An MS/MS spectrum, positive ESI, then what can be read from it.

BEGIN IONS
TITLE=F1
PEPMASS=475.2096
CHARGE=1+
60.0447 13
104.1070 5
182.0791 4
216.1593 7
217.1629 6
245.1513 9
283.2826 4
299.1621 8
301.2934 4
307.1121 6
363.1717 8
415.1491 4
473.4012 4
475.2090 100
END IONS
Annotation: By mass alone: 104.1070 C5H14NO+, 60.0447 C2H6NO+. Possible markers: 104.1070 (choline). Formula: undetermined. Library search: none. Retention 6.0 min.

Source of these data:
Listed for the study as a whole: Alternaria sp. CIGOM4, Penicillium echinulatum CONTIG4, Biatriospora sp. CIGOM2, Penicillium sp. CIGOM10
Mass spectrometer: Q Exactive Plus
Sample: material: rice culture organic extract
Project: CIGOM SELECTED 15 g 20210726 MASSIVE
